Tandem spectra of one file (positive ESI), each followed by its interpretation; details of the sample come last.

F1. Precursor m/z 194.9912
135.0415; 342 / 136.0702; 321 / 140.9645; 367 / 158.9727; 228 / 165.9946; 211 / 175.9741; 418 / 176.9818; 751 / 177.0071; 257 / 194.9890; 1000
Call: Ion formula C6H4NaO6+; adduct and structure open. A better scan would help confirm this. RT = 104 s

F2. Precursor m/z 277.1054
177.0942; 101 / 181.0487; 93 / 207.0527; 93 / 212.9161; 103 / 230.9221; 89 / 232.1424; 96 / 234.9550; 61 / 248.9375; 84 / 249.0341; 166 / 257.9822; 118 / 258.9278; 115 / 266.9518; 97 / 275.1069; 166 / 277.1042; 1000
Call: Ion formula C10H22KO6+; adduct and structure open. This ion alone may not settle the call. RT = 105 s

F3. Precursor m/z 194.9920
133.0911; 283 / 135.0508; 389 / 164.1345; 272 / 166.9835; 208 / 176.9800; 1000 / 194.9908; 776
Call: Ion formula C6H4NaO6+; adduct and structure open. A better scan would help confirm this. RT = 105 s

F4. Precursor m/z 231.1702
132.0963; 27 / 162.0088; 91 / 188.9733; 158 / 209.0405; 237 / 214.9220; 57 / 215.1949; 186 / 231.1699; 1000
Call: Best ion formula, uncertain: C11H23N2O3+. A better scan would help confirm this. RT = 104 s

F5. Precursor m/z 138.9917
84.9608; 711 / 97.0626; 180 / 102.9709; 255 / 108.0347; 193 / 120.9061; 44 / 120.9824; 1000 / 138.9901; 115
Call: Likely calcium adduct ion: CaCH7O5+. (p = 0.86). RT = 92 s

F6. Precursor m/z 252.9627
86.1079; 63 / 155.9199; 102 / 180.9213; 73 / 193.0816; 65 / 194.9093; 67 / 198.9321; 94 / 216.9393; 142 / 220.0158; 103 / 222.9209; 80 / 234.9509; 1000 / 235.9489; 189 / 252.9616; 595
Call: Likely inorganic or metal-containing ion. (p = 0.80). RT = 96 s

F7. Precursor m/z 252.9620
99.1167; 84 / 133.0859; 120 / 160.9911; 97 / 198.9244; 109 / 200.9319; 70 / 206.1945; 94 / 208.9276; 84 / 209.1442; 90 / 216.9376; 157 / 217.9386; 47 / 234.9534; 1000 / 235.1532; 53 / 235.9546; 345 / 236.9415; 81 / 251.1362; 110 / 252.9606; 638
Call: Likely inorganic or metal-containing ion. A better scan would help confirm this. (p = 0.77). RT = 90 s

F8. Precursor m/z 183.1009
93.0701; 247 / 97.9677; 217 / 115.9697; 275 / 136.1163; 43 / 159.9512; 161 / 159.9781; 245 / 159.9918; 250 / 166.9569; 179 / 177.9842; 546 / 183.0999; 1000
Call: Best ion formula, uncertain: C10H15O3+. A better scan would help confirm this. Much of the strong signal is not assigned to this ion. RT = 111 s

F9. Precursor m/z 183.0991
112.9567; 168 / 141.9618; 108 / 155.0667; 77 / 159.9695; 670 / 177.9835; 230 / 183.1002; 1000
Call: Likely inorganic or metal-containing ion. A better scan would help confirm this. (p = 0.78). RT = 97 s

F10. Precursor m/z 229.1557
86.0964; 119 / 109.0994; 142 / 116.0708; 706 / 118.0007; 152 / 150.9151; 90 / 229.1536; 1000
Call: C11H21N2O3+; most likely C11H20N2O3 as [M+H]+. No structure assigned. Likely class: Carboxylic acids and derivatives. A better scan would help confirm this. (p = 0.92). RT = 100 s.
Peak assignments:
  229.1536 precursor
  116.0708 C5H10NO2+
  109.0994 C8H13+
  86.0964 C5H12N+

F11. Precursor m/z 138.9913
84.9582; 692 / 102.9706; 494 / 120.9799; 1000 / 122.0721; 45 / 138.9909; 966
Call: Likely calcium adduct ion: CaCH7O5+. (p = 0.79). RT = 90 s

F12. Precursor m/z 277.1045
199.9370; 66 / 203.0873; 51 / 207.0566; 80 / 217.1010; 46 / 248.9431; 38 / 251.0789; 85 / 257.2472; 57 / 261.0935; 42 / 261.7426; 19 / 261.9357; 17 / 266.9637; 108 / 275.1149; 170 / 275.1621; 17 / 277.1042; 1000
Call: Ion formula C10H22KO6+; adduct and structure open. This ion alone may not settle the call. RT = 107 s

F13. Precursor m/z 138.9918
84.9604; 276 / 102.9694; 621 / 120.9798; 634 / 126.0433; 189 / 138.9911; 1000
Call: Likely calcium adduct ion: CaCH7O5+. (p = 0.79). RT = 95 s

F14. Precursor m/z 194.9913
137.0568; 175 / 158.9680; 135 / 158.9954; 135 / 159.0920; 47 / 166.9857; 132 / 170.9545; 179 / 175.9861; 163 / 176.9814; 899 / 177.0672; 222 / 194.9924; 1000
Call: Ion formula C6H4NaO6+; adduct and structure open. A better scan would help confirm this. (p = 0.97). RT = 102 s.
Structure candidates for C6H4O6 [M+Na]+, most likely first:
  Tetrahydroxyquinone, O=C1C(O)=C(O)C(=O)C(O)=C1O (0.13)
  3,5-dihydroxy-4-oxo-4H-pyran-2-carboxylic acid, O=C(O)c1occ(O)c(=O)c1O (0.08)
  not listed (0.79)

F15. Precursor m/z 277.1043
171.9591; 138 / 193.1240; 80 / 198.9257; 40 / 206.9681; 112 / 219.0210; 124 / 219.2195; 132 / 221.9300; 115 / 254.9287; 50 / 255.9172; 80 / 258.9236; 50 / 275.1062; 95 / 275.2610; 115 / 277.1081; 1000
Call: Best ion formula, uncertain: C10H22KO6+. This ion alone may not settle the call. RT = 103 s

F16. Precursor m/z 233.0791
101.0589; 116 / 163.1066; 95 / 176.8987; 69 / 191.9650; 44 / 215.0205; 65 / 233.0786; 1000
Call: Best ion formula, uncertain: C11H14NaO4+. RT = 110 s

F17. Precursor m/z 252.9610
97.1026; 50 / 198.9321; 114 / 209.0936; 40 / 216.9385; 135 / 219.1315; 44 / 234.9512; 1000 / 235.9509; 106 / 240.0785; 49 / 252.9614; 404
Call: Likely inorganic or metal-containing ion. (p = 0.80). RT = 92 s

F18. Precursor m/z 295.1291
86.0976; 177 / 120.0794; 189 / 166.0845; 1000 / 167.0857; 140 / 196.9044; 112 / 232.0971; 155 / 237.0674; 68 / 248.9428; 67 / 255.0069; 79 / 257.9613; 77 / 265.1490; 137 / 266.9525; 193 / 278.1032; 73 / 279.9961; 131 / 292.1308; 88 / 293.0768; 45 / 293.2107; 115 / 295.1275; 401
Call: Tentatively Glutamylphenylalanine, NC(CCC(=O)NC(Cc1ccccc1)C(=O)O)C(=O)O or a related isomer (C14H18N2O5, [M+H]+). Likely class: Carboxylic acids and derivatives. (p = 0.60). RT = 110 s.
Peak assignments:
  295.1275 precursor
  278.1032 C14H16NO5+ (loss of NH3)
  232.0971 C13H14NO3+ (loss of CH5NO2)
  120.0794 C8H10N+
  86.0976 C5H12N+
Structure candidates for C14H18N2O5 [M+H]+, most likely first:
  Glutamylphenylalanine, NC(CCC(=O)NC(Cc1ccccc1)C(=O)O)C(=O)O (0.47)
  not listed (0.53)

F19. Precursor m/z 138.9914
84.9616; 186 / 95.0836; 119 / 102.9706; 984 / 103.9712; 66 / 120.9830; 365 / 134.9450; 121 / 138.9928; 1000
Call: Likely inorganic or metal-containing ion. (p = 0.80). RT = 93 s

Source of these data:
Sample origin: Homo sapiens
MS platform: maXis
Method: C18 reverse phase, ESI positive, maXis
Material: facial skin swab
Extract: ethanol-water 1:1
Clinical group: healthy
Data set: Shiseido skin samples
Tags: skin, beauty products
Repository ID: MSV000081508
